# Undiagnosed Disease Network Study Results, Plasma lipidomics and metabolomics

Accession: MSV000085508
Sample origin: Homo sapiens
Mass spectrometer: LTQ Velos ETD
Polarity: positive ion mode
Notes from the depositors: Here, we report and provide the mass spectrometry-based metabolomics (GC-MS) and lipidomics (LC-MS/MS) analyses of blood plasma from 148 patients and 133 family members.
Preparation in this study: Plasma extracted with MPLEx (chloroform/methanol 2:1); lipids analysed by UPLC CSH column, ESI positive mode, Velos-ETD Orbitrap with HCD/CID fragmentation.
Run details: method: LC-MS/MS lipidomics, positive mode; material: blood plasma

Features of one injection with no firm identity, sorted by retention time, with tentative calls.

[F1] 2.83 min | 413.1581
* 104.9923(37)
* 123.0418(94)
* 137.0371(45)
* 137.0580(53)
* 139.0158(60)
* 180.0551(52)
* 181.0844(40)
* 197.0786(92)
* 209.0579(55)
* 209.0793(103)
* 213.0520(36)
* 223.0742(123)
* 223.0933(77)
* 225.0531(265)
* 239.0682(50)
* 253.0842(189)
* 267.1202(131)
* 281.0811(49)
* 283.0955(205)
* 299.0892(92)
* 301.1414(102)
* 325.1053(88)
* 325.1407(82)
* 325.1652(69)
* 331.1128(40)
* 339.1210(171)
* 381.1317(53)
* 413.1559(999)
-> Tentative formulas, best first: C21H26NaO7+ (score 0.11, explains 100%). Losses from the precursor: CH4O to 381.1317.

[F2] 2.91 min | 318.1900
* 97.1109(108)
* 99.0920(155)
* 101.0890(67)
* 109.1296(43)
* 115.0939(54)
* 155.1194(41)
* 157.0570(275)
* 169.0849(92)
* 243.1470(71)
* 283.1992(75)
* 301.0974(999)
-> Ion formula C15H28NO6+; adduct and structure open. A better scan would help confirm this. Much of the strong signal is not assigned to this ion.

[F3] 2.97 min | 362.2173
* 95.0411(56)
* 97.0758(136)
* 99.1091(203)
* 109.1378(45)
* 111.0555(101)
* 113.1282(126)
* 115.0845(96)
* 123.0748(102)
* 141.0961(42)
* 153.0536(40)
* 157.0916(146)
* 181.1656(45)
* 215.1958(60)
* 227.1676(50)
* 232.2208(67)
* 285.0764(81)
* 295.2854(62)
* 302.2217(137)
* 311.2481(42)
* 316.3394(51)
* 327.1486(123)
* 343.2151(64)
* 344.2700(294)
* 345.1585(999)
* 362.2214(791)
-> Small ions: 111.0555 C5H7N2O+, 97.0758 C5H9N2+.

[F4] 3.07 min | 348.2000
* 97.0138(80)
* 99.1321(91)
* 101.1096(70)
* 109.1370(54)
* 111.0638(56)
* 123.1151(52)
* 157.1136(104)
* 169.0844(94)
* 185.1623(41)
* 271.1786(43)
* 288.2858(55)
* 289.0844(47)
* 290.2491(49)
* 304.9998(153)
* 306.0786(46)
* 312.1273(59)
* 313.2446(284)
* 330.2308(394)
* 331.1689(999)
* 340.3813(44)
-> Tentative composition C16H30NO7+. A better scan would help confirm this.

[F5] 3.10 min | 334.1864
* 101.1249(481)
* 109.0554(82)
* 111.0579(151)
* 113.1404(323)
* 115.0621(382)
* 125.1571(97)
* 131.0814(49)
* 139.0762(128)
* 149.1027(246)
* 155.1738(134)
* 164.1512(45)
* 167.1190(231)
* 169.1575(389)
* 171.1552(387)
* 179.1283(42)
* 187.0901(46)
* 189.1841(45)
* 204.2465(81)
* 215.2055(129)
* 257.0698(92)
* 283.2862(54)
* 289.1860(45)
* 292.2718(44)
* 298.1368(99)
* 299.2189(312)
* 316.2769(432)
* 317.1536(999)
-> Ion formula C15H28NO7+; adduct and structure open. A better scan would help confirm this. Much of the strong signal is not assigned to this ion.

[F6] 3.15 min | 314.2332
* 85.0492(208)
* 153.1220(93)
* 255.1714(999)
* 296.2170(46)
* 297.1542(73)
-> Tentative composition C17H32NO4+. A better scan would help confirm this.

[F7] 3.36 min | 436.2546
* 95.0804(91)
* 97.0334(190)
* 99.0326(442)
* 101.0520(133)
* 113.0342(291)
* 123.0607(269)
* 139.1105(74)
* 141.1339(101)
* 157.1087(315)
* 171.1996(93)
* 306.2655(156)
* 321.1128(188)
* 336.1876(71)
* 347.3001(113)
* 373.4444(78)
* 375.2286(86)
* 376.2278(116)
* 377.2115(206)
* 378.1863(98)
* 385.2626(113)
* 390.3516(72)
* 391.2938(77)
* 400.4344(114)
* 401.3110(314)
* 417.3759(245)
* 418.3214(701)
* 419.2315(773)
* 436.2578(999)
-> Tentative composition C20H38NO9+. A better scan would help confirm this.

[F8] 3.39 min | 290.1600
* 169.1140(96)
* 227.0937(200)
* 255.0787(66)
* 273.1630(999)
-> Ion formula C13H24NO6+; adduct and structure open. A better scan would help confirm this. Much of the strong signal is not assigned to this ion.

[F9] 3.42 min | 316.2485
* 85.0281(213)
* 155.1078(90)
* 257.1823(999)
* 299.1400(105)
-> Ion formula C17H34NO4+; adduct and structure open. A better scan would help confirm this.

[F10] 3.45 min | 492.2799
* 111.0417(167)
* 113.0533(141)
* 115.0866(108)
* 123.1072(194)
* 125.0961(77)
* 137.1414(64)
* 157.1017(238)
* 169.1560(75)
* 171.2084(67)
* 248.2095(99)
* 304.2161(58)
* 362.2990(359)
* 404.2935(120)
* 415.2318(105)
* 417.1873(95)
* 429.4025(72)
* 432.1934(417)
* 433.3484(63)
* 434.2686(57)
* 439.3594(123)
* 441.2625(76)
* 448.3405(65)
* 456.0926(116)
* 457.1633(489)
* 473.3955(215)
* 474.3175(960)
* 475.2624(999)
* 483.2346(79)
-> Ion formula C23H42NO10+; adduct and structure open. A better scan would help confirm this.

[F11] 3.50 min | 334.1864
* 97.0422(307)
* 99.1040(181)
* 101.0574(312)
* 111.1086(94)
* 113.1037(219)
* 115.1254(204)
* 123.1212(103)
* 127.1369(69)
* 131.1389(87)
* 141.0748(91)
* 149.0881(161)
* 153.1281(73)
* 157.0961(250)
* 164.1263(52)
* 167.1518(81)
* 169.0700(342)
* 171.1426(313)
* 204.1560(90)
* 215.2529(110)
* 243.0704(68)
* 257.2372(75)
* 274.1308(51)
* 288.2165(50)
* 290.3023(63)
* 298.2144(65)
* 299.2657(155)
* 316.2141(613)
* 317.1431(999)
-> Ion formula C15H28NO7+; adduct and structure open. A better scan would help confirm this. Much of the strong signal is not assigned to this ion.

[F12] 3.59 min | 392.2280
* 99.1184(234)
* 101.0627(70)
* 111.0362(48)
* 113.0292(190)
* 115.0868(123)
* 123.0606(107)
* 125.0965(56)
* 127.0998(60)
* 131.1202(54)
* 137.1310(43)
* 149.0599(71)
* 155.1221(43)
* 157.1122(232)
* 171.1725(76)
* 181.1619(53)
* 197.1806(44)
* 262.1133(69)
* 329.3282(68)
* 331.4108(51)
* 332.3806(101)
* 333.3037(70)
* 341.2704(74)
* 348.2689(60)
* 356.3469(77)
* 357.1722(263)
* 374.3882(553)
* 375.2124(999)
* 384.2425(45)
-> Small ions: 125.0965 C8H13O+, 115.0868 C5H11N2O+.

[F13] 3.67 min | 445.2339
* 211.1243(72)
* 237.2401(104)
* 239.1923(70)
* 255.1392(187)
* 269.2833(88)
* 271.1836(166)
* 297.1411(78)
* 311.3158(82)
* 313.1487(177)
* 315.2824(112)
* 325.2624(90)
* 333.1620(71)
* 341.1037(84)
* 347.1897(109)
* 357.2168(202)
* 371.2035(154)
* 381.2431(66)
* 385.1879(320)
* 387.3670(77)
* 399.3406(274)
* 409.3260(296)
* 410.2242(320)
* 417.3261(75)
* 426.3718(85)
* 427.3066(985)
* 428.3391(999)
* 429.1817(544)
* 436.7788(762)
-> Tentative composition C24H33N2O6+. A better scan would help confirm this. Much of the strong signal is not assigned to this ion.

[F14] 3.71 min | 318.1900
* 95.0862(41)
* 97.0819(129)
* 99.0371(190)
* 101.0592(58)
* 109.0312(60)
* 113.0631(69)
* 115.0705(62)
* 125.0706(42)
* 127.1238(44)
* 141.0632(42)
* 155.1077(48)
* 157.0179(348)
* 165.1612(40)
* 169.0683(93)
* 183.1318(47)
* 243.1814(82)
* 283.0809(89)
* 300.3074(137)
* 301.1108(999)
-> Ion formula C15H28NO6+; adduct and structure open. A better scan would help confirm this. Much of the strong signal is not assigned to this ion.

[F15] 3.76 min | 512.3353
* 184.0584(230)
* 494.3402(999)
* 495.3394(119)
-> Ion formula C24H51NO8P+; adduct and structure open. A better scan would help confirm this. Much of the strong signal is not assigned to this ion.
